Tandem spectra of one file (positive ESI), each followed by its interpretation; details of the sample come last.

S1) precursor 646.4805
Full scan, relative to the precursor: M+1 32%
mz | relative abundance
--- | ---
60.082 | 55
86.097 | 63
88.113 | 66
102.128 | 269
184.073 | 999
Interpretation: Ion formula probably C35H69NO7P+. Likely class: Glycerophospholipids. (p = 0.76). Elutes at 14.5 min. CE 30.
Annotated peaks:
  60.082 C3H10N+
  86.097 C5H12N+
  88.113 C5H14N+
  102.128 C6H16N+
  184.073 C5H15NO4P+

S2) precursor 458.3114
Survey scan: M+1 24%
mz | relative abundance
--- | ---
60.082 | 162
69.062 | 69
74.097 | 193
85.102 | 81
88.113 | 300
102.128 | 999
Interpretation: Candidate ion formulas, none certain: C24H44NO7+ (score 0.87, explains 76%). Under C24H44NO7+: fragments: 102.128 C6H16N+, 88.113 C5H14N+, 85.102 C6H13+, 74.097 C4H12N+, 60.082 C3H10N+. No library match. Elutes at 14.6 min. CE 30.

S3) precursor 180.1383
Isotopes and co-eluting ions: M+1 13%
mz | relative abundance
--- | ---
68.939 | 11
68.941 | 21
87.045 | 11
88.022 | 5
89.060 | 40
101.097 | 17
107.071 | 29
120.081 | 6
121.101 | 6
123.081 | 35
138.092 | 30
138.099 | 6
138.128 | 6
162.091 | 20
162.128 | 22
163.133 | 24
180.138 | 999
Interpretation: Ion formula probably C11H18NO+. Elutes at 14.7 min. CE 30.

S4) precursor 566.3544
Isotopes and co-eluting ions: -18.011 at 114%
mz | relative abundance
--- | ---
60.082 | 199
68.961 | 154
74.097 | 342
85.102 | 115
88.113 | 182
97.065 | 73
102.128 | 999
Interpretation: Candidate ion formulas, none certain: C27H52NO11+ (score 0.60, explains 61%). Under C27H52NO11+: assigned ions: 97.065 C6H9O+, 85.102 C6H13+. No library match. Elutes at 14.9 min. CE 30.

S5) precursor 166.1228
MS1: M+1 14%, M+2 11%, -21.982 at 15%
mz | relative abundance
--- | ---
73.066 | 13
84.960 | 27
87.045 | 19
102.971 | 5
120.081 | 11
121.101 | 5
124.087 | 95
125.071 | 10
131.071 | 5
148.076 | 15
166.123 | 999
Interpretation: Ion formula probably C10H16NO+. The call may need more than this one scan. Elutes at 15.2 min. CE 30.

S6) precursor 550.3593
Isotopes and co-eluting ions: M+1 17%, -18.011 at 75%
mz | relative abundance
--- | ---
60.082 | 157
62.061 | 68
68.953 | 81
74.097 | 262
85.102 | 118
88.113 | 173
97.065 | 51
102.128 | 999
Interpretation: Candidate ion formulas, none certain: C27H52NO10+ (score 0.72, explains 70%). Under C27H52NO10+: main product ions: 97.065 C6H9O+, 85.102 C6H13+. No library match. Elutes at 15.5 min. CE 30.

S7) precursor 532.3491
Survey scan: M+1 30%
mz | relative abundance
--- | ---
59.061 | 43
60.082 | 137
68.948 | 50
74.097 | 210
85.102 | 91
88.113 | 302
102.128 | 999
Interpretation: Low-mass fragments fit 102.128 C6H16N+, 88.113 C5H14N+, 85.102 C6H13+, 74.097 C4H12N+. Candidate ion formulas, none certain: C27H50NO9+ (score 0.81, explains 71%). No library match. Elutes at 15.5 min. CE 30.

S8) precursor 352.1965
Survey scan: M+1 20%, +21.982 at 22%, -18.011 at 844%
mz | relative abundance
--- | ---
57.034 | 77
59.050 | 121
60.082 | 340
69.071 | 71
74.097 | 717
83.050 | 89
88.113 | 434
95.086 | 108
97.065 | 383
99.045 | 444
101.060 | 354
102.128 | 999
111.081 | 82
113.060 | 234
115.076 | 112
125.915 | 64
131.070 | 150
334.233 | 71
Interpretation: Ion formula probably C15H30NO8+. (p = 0.78). Elutes at 15.6 min. CE 30.
Annotated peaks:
  57.034 C3H5O+
  59.050 C3H7O+
  69.071 C5H9+
  83.050 C5H7O+
  95.086 C7H11+
  97.065 C6H9O+
  99.045 C5H7O2+
  101.060 C5H9O2+
  111.081 C7H11O+
  113.060 C6H9O2+
  115.076 C6H11O2+
  131.070 C6H11O3+

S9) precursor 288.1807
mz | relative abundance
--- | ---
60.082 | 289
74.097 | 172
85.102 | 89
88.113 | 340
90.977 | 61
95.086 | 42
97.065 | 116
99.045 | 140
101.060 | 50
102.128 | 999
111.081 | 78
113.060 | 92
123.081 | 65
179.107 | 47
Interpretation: Ion formula probably C14H26NO5+. (p = 0.85) The spectrum may be mixed. Elutes at 15.6 min. CE 30.
Annotated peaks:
  85.102 C6H13+
  95.086 C7H11+
  97.065 C6H9O+
  99.045 C5H7O2+
  101.060 C5H9O2+
  111.081 C7H11O+
  113.060 C6H9O2+
  123.081 C8H11O+
  179.107 C11H15O2+

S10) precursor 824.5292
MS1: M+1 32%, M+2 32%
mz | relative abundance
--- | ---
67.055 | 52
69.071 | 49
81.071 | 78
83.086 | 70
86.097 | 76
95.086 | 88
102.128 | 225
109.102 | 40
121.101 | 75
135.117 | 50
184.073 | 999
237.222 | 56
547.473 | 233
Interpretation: Low-mass fragments fit 135.117 C10H15+, 121.101 C9H13+, 102.128 C6H16N+, 95.086 C7H11+, 86.097 C5H12N+, 83.086 C6H11+, 81.071 C6H9+, 67.055 C5H7+. No confident formula. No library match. Elutes at 15.8 min. CE 30.

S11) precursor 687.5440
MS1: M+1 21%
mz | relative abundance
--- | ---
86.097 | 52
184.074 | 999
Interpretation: Probably SM 33:2;O2, C38H75N2O6P, as [M+H]+. (p = 0.83). Elutes at 15.8 min. CE 30.
Annotated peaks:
  86.097 C5H12N+
  184.074 C5H15NO4P+

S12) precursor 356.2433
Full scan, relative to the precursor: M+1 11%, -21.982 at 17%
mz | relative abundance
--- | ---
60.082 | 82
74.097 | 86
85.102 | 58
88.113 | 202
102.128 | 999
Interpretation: Ion formula probably C19H34NO5+. (p = 0.87). Elutes at 16.3 min. CE 30.
Structure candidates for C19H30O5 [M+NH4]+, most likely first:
  Dodecyl gallate, CCCCCCCCCCCCOC(=O)c1cc(O)c(O)c(O)c1 0.18
  none of these 0.82
Annotated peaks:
  60.082 C3H10N+
  74.097 C4H12N+
  85.102 C6H13+
  88.113 C5H14N+
  102.128 C6H16N+

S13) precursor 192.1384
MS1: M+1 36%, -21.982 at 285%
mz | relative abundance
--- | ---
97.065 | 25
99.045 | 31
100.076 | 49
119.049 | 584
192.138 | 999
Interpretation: Low-mass fragments fit 100.076 C5H10NO+. No confident formula. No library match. Elutes at 16.4 min. CE 30.

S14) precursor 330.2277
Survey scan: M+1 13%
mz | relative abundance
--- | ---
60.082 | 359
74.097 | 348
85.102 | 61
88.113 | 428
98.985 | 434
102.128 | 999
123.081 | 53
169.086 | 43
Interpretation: Low-mass fragments fit 123.081 C8H11O+, 102.128 C6H16N+, 88.113 C5H14N+, 85.102 C6H13+, 74.097 C4H12N+. No confident formula. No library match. Elutes at 16.5 min. CE 30.

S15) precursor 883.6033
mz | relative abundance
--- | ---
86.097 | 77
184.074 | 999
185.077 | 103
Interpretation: Probably PC 44:10, C52H84NO8P, as [M+H]+. The selected precursor is its M+1 isotope peak. (p = 0.87). Elutes at 16.6 min. CE 30.

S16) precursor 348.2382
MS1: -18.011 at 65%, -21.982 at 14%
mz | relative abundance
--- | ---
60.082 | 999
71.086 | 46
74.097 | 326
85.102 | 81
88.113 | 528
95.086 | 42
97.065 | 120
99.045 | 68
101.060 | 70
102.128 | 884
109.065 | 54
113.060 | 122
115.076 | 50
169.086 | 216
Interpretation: Ion formula probably C17H34NO6+. (p = 0.85). Elutes at 16.9 min. CE 30.
Annotated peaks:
  71.086 C5H11+
  85.102 C6H13+
  95.086 C7H11+
  97.065 C6H9O+
  99.045 C5H7O2+
  101.060 C5H9O2+
  109.065 C7H9O+
  113.060 C6H9O2+
  115.076 C6H11O2+
  169.086 C9H13O3+

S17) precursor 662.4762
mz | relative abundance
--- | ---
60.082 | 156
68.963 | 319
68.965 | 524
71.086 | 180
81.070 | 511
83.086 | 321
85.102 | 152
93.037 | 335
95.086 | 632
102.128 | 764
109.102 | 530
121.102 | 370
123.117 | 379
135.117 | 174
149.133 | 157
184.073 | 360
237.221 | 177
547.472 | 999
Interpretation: Ion formula probably C35H69NO8P+. Likely class: Glycerophospholipids. (p = 0.78). Elutes at 16.9 min. CE 30.
Annotated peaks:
  60.082 C3H10N+
  71.086 C5H11+
  81.070 C6H9+
  83.086 C6H11+
  85.102 C6H13+
  95.086 C7H11+
  102.128 C6H16N+
  109.102 C8H13+
  121.102 C9H13+
  123.117 C9H15+
  135.117 C10H15+
  149.133 C11H17+
  184.073 C5H15NO4P+
  237.221 C16H29O+

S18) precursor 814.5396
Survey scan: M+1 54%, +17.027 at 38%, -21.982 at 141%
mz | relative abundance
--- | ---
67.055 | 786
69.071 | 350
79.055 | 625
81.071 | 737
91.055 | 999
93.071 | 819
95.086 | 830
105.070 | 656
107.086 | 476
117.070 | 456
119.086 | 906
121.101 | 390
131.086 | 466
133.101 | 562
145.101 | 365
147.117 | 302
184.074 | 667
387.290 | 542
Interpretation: Ion formula probably C45H78NNaO8P+. Likely class: Glycerophospholipids. This ion alone may not settle the call. (p = 0.86). Elutes at 16.9 min. CE 30.
Annotated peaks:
  67.055 C5H7+
  69.071 C5H9+
  79.055 C6H7+
  81.071 C6H9+
  91.055 C7H7+
  93.071 C7H9+
  95.086 C7H11+
  105.070 C8H9+
  107.086 C8H11+
  117.070 C9H9+
  119.086 C9H11+
  121.101 C9H13+
  131.086 C10H11+
  133.101 C10H13+
  145.101 C11H13+
  147.117 C11H15+
  387.290 C25H39O3+

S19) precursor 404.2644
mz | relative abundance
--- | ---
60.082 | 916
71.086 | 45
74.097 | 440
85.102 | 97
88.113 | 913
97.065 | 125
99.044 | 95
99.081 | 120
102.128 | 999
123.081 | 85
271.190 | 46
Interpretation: Ion formula probably C20H38NO7+. The call may need more than this one scan. (p = 0.59). Elutes at 17.5 min. CE 30.
Annotated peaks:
  71.086 C5H11+
  85.102 C6H13+
  97.065 C6H9O+
  99.044 C5H7O2+
  99.081 C6H11O+
  123.081 C8H11O+
  271.190 C15H27O4+

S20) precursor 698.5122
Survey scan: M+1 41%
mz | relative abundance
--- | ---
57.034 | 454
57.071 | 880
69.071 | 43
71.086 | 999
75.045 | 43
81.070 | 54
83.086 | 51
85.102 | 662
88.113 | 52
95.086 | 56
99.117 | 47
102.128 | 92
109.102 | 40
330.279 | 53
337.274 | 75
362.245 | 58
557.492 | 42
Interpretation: A weak lead: PC O-29:1, C37H74NO7P, [M+Na]+. This ion alone may not settle the call. (p = 0.68). Elutes at 18.1 min. CE 30.
Annotated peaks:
  57.034 C3H5O+
  57.071 C4H9+
  69.071 C5H9+
  71.086 C5H11+
  75.045 C3H7O2+
  81.070 C6H9+
  83.086 C6H11+
  85.102 C6H13+
  88.113 C5H14N+
  95.086 C7H11+
  99.117 C7H15+
  102.128 C6H16N+
  109.102 C8H13+
  330.279 C22H36NO+
  337.274 C21H37O3+
  557.492 C35H66NaO3+

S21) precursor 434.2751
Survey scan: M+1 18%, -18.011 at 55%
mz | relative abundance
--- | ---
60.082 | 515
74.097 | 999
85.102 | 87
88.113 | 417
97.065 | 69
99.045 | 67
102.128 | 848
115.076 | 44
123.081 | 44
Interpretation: Low-mass fragments fit 102.128 C6H16N+, 99.045 C5H7O2+, 97.065 C6H9O+, 88.113 C5H14N+, 85.102 C6H13+, 74.097 C4H12N+. No confident formula. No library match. Elutes at 18.1 min. CE 30.

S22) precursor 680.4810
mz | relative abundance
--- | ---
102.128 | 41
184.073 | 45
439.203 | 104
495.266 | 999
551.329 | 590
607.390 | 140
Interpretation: [M+NH4]+ of C42H63O4P; best candidate, uncertain: Tris(2,4-di-tert-butylphenyl)phosphate, CC(C)(C)c1ccc(OP(=O)(Oc2ccc(C(C)(C)C)cc2C(C)(C)C)Oc2ccc(C(C)(C)C)cc2C(C)(C)C)c(C(C)(C)C)c1. Likely class: Organic phosphoric acids and derivatives. (p = 0.62). Elutes at 18.9 min. CE 30.
Structure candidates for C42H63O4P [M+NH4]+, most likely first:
  Tris(2,4-di-tert-butylphenyl)phosphate, CC(C)(C)c1ccc(OP(=O)(Oc2ccc(C(C)(C)C)cc2C(C)(C)C)Oc2ccc(C(C)(C)C)cc2C(C)(C)C)c(C(C)(C)C)c1 0.62
  none of these 0.38
Annotated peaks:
  184.073 C5H15NO4P+
  439.203 C26H32O4P+
  495.266 C30H40O4P+
  551.329 C34H48O4P+
  607.390 C38H56O4P+ (loss of C4H11N)

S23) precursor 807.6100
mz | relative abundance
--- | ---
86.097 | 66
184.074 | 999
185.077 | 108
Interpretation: Ion formula probably C47H85NO7P+. Elutes at 19.3 min. CE 30.

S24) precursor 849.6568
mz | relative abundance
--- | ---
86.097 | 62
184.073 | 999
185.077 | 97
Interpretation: Probably PC O-42:6, C50H90NO7P, as [M+H]+. The selected precursor is its M+1 isotope peak. (p = 0.80). Elutes at 20.6 min. CE 30.

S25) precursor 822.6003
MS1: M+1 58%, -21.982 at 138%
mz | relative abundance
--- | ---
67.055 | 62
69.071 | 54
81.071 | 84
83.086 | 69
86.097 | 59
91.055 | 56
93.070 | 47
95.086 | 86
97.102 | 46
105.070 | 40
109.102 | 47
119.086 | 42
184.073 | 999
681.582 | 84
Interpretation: Ion formula probably C47H85NO8P+. Likely class: Glycerophospholipids. (p = 0.80). Elutes at 21.4 min. CE 30.
Annotated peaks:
  67.055 C5H7+
  69.071 C5H9+
  81.071 C6H9+
  83.086 C6H11+
  86.097 C5H12N+
  91.055 C7H7+
  93.070 C7H9+
  95.086 C7H11+
  97.102 C7H13+
  105.070 C8H9+
  109.102 C8H13+
  119.086 C9H11+
  184.073 C5H15NO4P+
  681.582 C45H77O4+

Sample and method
Species: Homo sapiens
Acquired on: Thermo Q Exactive Orbitrap
Study design: Untargeted lipidomics of MiaPaCa-2 pancreatic cancer cells compared between control and cystine limitation stress adapted (CLSA) cells. The study asks how chronic cystine limitation reprograms lipid metabolism.
Strain: MiaPaCa-2
Material: pancreatic cancer cells
Extract: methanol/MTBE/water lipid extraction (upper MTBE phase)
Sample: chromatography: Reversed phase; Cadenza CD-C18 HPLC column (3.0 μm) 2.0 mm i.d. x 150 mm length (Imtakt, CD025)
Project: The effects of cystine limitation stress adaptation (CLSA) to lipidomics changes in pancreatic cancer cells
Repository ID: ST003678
